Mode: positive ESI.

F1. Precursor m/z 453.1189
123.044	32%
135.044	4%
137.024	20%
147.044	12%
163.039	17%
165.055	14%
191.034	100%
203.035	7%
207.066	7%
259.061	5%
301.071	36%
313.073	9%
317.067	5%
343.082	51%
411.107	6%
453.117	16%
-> Tentatively Cinchonain-Ib, O=C1CC(c2ccc(O)c(O)c2)c2c(cc(O)c3c2OC(c2ccc(O)c(O)c2)C(O)C3)O1 (C24H20O9, [M+H]+). Class: Flavonoids. Confidence 0.68.
Assigned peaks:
- 123.044 C7H7O2+
- 135.044 C8H7O2+
- 137.024 C7H5O3+
- 147.044 C9H7O2+
- 163.039 C9H7O3+
- 165.055 C9H9O3+
- 191.034 C10H7O4+
- 203.035 C11H7O4+
- 207.066 C11H11O4+
- 301.071 C16H13O6+
- 343.082 C18H15O7+
- 411.107 C22H19O8+ (loss of C2H2O)
- 453.117 C24H21O9+ precursor
Ranked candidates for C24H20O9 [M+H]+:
- Cinchonain-Ib, O=C1CC(c2ccc(O)c(O)c2)c2c(cc(O)c3c2OC(c2ccc(O)c(O)c2)C(O)C3)O1, p=68%
- cinchonain Id, O=C1CC(c2ccc(O)c(O)c2)c2c(O)cc3c(c2O1)CC(O)C(c1ccc(O)c(O)c1)O3, p=5%
- O=C1CC(c2ccc(O)c(O)c2)c2c(cc3c(c2O)CC(O)C(c2ccc(O)c(O)c2)O3)O1, p=4%
- not listed, p=23%

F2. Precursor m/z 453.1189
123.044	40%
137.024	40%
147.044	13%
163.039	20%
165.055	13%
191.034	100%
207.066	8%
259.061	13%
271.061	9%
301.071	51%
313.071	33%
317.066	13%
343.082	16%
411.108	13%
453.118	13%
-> Tentatively Cinchonain-Ib, O=C1CC(c2ccc(O)c(O)c2)c2c(cc(O)c3c2OC(c2ccc(O)c(O)c2)C(O)C3)O1 (C24H20O9, [M+H]+). Class: Flavonoids. Confidence 0.68.
Assigned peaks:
- 123.044 C7H7O2+
- 137.024 C7H5O3+
- 147.044 C9H7O2+
- 163.039 C9H7O3+
- 165.055 C9H9O3+
- 191.034 C10H7O4+
- 207.066 C11H11O4+
- 259.061 C14H11O5+
- 271.061 C15H11O5+
- 301.071 C16H13O6+
- 313.071 C17H13O6+
- 317.066 C16H13O7+
- 343.082 C18H15O7+
- 411.108 C22H19O8+ (loss of C2H2O)
- 453.118 C24H21O9+ precursor
Ranked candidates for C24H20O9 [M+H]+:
- Cinchonain-Ib, O=C1CC(c2ccc(O)c(O)c2)c2c(cc(O)c3c2OC(c2ccc(O)c(O)c2)C(O)C3)O1, p=68%
- cinchonain Id, O=C1CC(c2ccc(O)c(O)c2)c2c(O)cc3c(c2O1)CC(O)C(c1ccc(O)c(O)c1)O3, p=5%
- O=C1CC(c2ccc(O)c(O)c2)c2c(cc3c(c2O)CC(O)C(c2ccc(O)c(O)c2)O3)O1, p=4%
- not listed, p=23%

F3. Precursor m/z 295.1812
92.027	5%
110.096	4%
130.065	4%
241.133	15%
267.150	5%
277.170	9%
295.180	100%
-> [M+H]+ of C19H22N2O; a weak lead is cinchonine, C=CC1CN2CCC1CC2C(O)c1ccnc2ccccc12 or something close to it. Confidence 0.63.
Assigned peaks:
- 110.096 C7H12N+
- 130.065 C9H8N+
- 241.133 C15H17N2O+ (loss of C4H6)
- 267.150 C17H19N2O+ (loss of C2H4)
- 277.170 C19H21N2+ (loss of H2O)
- 295.180 C19H23N2O+ precursor
Ranked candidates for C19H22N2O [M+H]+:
- cinchonine, C=CC1CN2CCC1CC2C(O)c1ccnc2ccccc12, p=44%
- not listed, p=56%

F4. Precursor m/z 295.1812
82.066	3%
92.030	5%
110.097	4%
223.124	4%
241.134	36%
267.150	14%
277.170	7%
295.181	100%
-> Composition C19H23N2O+; not identified further. A better scan would help confirm this. Confidence 0.95.
Assigned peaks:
- 82.066 C5H8N+
- 110.097 C7H12N+
- 223.124 C15H15N2+ (loss of C4H8O)
- 241.134 C15H17N2O+ (loss of C4H6)
- 267.150 C17H19N2O+ (loss of C2H4)
- 277.170 C19H21N2+ (loss of H2O)
- 295.181 C19H23N2O+ precursor
Ranked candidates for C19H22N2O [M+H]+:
- cinchonine, C=CC1CN2CCC1CC2C(O)c1ccnc2ccccc12, p=32%
- not listed, p=68%

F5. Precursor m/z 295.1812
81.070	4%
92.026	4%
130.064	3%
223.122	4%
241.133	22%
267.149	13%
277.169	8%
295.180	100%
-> Composition C19H23N2O+; not identified further. A better scan would help confirm this. Confidence 0.97.
Assigned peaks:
- 81.070 C6H9+
- 92.026 C6H4O+•
- 130.064 C9H8N+
- 223.122 C15H15N2+ (loss of C4H8O)
- 241.133 C15H17N2O+ (loss of C4H6)
- 267.149 C17H19N2O+ (loss of C2H4)
- 277.169 C19H21N2+ (loss of H2O)
- 295.180 C19H23N2O+ precursor
Ranked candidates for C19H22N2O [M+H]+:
- cinchonine, C=CC1CN2CCC1CC2C(O)c1ccnc2ccccc12, p=32%
- not listed, p=68%

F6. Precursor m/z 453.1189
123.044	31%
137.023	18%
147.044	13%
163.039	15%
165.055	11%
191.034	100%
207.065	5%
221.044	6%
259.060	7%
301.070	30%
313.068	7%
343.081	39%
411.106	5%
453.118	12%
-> Tentatively Cinchonain-Ib, O=C1CC(c2ccc(O)c(O)c2)c2c(cc(O)c3c2OC(c2ccc(O)c(O)c2)C(O)C3)O1 (C24H20O9, [M+H]+). Class: Flavonoids. Confidence 0.68.
Assigned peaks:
- 123.044 C7H7O2+
- 137.023 C7H5O3+
- 147.044 C9H7O2+
- 163.039 C9H7O3+
- 165.055 C9H9O3+
- 191.034 C10H7O4+
- 207.065 C11H11O4+
- 221.044 C11H9O5+
- 259.060 C14H11O5+
- 301.070 C16H13O6+
- 343.081 C18H15O7+
- 411.106 C22H19O8+ (loss of C2H2O)
- 453.118 C24H21O9+ precursor
Ranked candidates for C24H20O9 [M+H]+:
- Cinchonain-Ib, O=C1CC(c2ccc(O)c(O)c2)c2c(cc(O)c3c2OC(c2ccc(O)c(O)c2)C(O)C3)O1, p=68%
- cinchonain Id, O=C1CC(c2ccc(O)c(O)c2)c2c(O)cc3c(c2O1)CC(O)C(c1ccc(O)c(O)c1)O3, p=5%
- O=C1CC(c2ccc(O)c(O)c2)c2c(cc3c(c2O)CC(O)C(c2ccc(O)c(O)c2)O3)O1, p=4%
- not listed, p=23%

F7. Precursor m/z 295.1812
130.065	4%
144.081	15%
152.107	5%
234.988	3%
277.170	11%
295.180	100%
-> Ion formula probably C19H23N2O+. Confidence 0.89.
Assigned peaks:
- 130.065 C9H8N+
- 144.081 C10H10N+
- 152.107 C9H14NO+
- 277.170 C19H21N2+ (loss of H2O)
- 295.180 C19H23N2O+ precursor
Ranked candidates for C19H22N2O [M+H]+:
- 3,11,12,14,15,16,18,19,20,21-decahydro-1H-yohimban-17-one, O=C1CCC2CC3c4[nH]c5ccccc5c4CCN3CC2C1, p=7%
- Yohimban-17-one, O=C1CCC2CN3CCc4c([nH]c5ccccc45)C3CC2C1, p=4%
- cinchonine, C=CC1CN2CCC1CC2C(O)c1ccnc2ccccc12, p=3%
- not listed, p=86%

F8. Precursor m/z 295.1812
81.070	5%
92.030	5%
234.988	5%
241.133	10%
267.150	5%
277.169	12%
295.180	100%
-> [M+H]+ of C19H22N2O; a weak lead is cinchonine, C=CC1CN2CCC1CC2C(O)c1ccnc2ccccc12 or something close to it. Confidence 0.62.
Assigned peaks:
- 81.070 C6H9+
- 241.133 C15H17N2O+ (loss of C4H6)
- 267.150 C17H19N2O+ (loss of C2H4)
- 277.169 C19H21N2+ (loss of H2O)
- 295.180 C19H23N2O+ precursor
Ranked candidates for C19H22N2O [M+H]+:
- cinchonine, C=CC1CN2CCC1CC2C(O)c1ccnc2ccccc12, p=44%
- not listed, p=56%

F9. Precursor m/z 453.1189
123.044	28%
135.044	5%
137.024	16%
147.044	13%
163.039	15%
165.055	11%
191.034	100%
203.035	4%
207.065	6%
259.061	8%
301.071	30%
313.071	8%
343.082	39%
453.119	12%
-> Tentatively Cinchonain-Ib, O=C1CC(c2ccc(O)c(O)c2)c2c(cc(O)c3c2OC(c2ccc(O)c(O)c2)C(O)C3)O1 (C24H20O9, [M+H]+). Class: Flavonoids. Confidence 0.68.
Assigned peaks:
- 123.044 C7H7O2+
- 135.044 C8H7O2+
- 137.024 C7H5O3+
- 147.044 C9H7O2+
- 163.039 C9H7O3+
- 165.055 C9H9O3+
- 191.034 C10H7O4+
- 203.035 C11H7O4+
- 207.065 C11H11O4+
- 259.061 C14H11O5+
- 301.071 C16H13O6+
- 313.071 C17H13O6+
- 343.082 C18H15O7+
- 453.119 C24H21O9+ precursor
Ranked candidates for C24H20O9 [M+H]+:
- Cinchonain-Ib, O=C1CC(c2ccc(O)c(O)c2)c2c(cc(O)c3c2OC(c2ccc(O)c(O)c2)C(O)C3)O1, p=68%
- cinchonain Id, O=C1CC(c2ccc(O)c(O)c2)c2c(O)cc3c(c2O1)CC(O)C(c1ccc(O)c(O)c1)O3, p=5%
- O=C1CC(c2ccc(O)c(O)c2)c2c(cc3c(c2O)CC(O)C(c2ccc(O)c(O)c2)O3)O1, p=4%
- not listed, p=23%

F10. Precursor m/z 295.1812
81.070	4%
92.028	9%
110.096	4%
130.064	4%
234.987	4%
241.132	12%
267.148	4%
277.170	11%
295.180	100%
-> Composition C19H23N2O+; not identified further. A better scan would help confirm this. Confidence 0.98.
Assigned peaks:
- 81.070 C6H9+
- 110.096 C7H12N+
- 130.064 C9H8N+
- 267.148 C17H19N2O+ (loss of C2H4)
- 277.170 C19H21N2+ (loss of H2O)
- 295.180 C19H23N2O+ precursor
Ranked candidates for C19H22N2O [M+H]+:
- cinchonine, C=CC1CN2CCC1CC2C(O)c1ccnc2ccccc12, p=32%
- not listed, p=68%

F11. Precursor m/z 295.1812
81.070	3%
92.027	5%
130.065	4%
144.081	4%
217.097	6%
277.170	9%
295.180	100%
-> Likely formula C19H22N2O ([M+H]+, ion C19H23N2O+). Confidence 0.80.
Assigned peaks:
- 81.070 C6H9+
- 130.065 C9H8N+
- 144.081 C10H10N+
- 277.170 C19H21N2+ (loss of H2O)
- 295.180 C19H23N2O+ precursor
Ranked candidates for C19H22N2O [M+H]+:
- cinchonine, C=CC1CN2CCC1CC2C(O)c1ccnc2ccccc12, p=22%
- CCC1=CC2CN3CCc4c([nH]c5ccccc45)C(O)(C2)C13, p=4%
- not listed, p=74%

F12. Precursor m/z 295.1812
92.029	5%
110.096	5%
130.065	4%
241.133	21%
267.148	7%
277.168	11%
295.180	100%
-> [M+H]+ of C19H22N2O; a weak lead is cinchonine, C=CC1CN2CCC1CC2C(O)c1ccnc2ccccc12 or something close to it. Confidence 0.63.
Assigned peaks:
- 110.096 C7H12N+
- 130.065 C9H8N+
- 241.133 C15H17N2O+ (loss of C4H6)
- 267.148 C17H19N2O+ (loss of C2H4)
- 295.180 C19H23N2O+ precursor
Ranked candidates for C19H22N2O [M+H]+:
- cinchonine, C=CC1CN2CCC1CC2C(O)c1ccnc2ccccc12, p=44%
- not listed, p=56%

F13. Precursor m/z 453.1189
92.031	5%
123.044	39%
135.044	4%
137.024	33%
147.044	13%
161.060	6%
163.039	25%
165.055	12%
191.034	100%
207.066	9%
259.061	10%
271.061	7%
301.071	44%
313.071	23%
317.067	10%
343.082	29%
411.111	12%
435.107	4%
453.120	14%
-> Tentatively Cinchonain-Ib, O=C1CC(c2ccc(O)c(O)c2)c2c(cc(O)c3c2OC(c2ccc(O)c(O)c2)C(O)C3)O1 (C24H20O9, [M+H]+). Class: Flavonoids. Confidence 0.68.
Assigned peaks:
- 123.044 C7H7O2+
- 135.044 C8H7O2+
- 137.024 C7H5O3+
- 147.044 C9H7O2+
- 161.060 C10H9O2+
- 163.039 C9H7O3+
- 165.055 C9H9O3+
- 191.034 C10H7O4+
- 207.066 C11H11O4+
- 259.061 C14H11O5+
- 301.071 C16H13O6+
- 313.071 C17H13O6+
- 317.067 C16H13O7+
- 343.082 C18H15O7+
- 435.107 C24H19O8+ (loss of H2O)
- 453.120 C24H21O9+ precursor
Ranked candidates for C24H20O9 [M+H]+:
- Cinchonain-Ib, O=C1CC(c2ccc(O)c(O)c2)c2c(cc(O)c3c2OC(c2ccc(O)c(O)c2)C(O)C3)O1, p=68%
- cinchonain Id, O=C1CC(c2ccc(O)c(O)c2)c2c(O)cc3c(c2O1)CC(O)C(c1ccc(O)c(O)c1)O3, p=5%
- O=C1CC(c2ccc(O)c(O)c2)c2c(cc3c(c2O)CC(O)C(c2ccc(O)c(O)c2)O3)O1, p=4%
- not listed, p=23%

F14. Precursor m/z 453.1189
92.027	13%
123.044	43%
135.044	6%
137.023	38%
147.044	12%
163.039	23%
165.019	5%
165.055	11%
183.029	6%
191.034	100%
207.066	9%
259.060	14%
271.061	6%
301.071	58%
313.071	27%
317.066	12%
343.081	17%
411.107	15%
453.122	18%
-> Tentatively Cinchonain-Ib, O=C1CC(c2ccc(O)c(O)c2)c2c(cc(O)c3c2OC(c2ccc(O)c(O)c2)C(O)C3)O1 (C24H20O9, [M+H]+). Class: Flavonoids. Confidence 0.67.
Assigned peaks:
- 123.044 C7H7O2+
- 135.044 C8H7O2+
- 137.023 C7H5O3+
- 147.044 C9H7O2+
- 163.039 C9H7O3+
- 165.019 C8H5O4+
- 165.055 C9H9O3+
- 183.029 C8H7O5+
- 191.034 C10H7O4+
- 207.066 C11H11O4+
- 259.060 C14H11O5+
- 271.061 C15H11O5+
- 301.071 C16H13O6+
- 313.071 C17H13O6+
- 317.066 C16H13O7+
- 343.081 C18H15O7+
- 411.107 C22H19O8+ (loss of C2H2O)
- 453.122 C24H21O9+ precursor
Ranked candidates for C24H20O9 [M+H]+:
- Cinchonain-Ib, O=C1CC(c2ccc(O)c(O)c2)c2c(cc(O)c3c2OC(c2ccc(O)c(O)c2)C(O)C3)O1, p=67%
- cinchonain Id, O=C1CC(c2ccc(O)c(O)c2)c2c(O)cc3c(c2O1)CC(O)C(c1ccc(O)c(O)c1)O3, p=5%
- O=C1CC(c2ccc(O)c(O)c2)c2c(cc3c(c2O)CC(O)C(c2ccc(O)c(O)c2)O3)O1, p=4%
- not listed, p=24%

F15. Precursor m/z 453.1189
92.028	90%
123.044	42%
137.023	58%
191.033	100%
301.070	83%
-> Tentatively Cinchonain-Ib, O=C1CC(c2ccc(O)c(O)c2)c2c(cc(O)c3c2OC(c2ccc(O)c(O)c2)C(O)C3)O1 (C24H20O9, [M+H]+). Class: Flavonoids. A better scan would help confirm this. Confidence 0.60.
Assigned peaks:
- 123.044 C7H7O2+
- 137.023 C7H5O3+
- 191.033 C10H7O4+
- 301.070 C16H13O6+
Ranked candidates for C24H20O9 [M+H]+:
- Cinchonain-Ib, O=C1CC(c2ccc(O)c(O)c2)c2c(cc(O)c3c2OC(c2ccc(O)c(O)c2)C(O)C3)O1, p=60%
- cinchonain Id, O=C1CC(c2ccc(O)c(O)c2)c2c(O)cc3c(c2O1)CC(O)C(c1ccc(O)c(O)c1)O3, p=4%
- O=C1CC(c2ccc(O)c(O)c2)c2c(cc3c(c2O)CC(O)C(c2ccc(O)c(O)c2)O3)O1, p=3%
- not listed, p=33%

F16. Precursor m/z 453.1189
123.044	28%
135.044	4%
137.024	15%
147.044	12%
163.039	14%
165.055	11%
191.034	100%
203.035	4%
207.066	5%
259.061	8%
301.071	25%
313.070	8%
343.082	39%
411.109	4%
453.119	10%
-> Tentatively Cinchonain-Ib, O=C1CC(c2ccc(O)c(O)c2)c2c(cc(O)c3c2OC(c2ccc(O)c(O)c2)C(O)C3)O1 (C24H20O9, [M+H]+). Class: Flavonoids. Confidence 0.68.
Assigned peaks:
- 123.044 C7H7O2+
- 135.044 C8H7O2+
- 137.024 C7H5O3+
- 147.044 C9H7O2+
- 163.039 C9H7O3+
- 165.055 C9H9O3+
- 191.034 C10H7O4+
- 203.035 C11H7O4+
- 207.066 C11H11O4+
- 259.061 C14H11O5+
- 301.071 C16H13O6+
- 313.070 C17H13O6+
- 343.082 C18H15O7+
- 453.119 C24H21O9+ precursor
Ranked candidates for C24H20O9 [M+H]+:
- Cinchonain-Ib, O=C1CC(c2ccc(O)c(O)c2)c2c(cc(O)c3c2OC(c2ccc(O)c(O)c2)C(O)C3)O1, p=68%
- cinchonain Id, O=C1CC(c2ccc(O)c(O)c2)c2c(O)cc3c(c2O1)CC(O)C(c1ccc(O)c(O)c1)O3, p=5%
- O=C1CC(c2ccc(O)c(O)c2)c2c(cc3c(c2O)CC(O)C(c2ccc(O)c(O)c2)O3)O1, p=4%
- not listed, p=23%
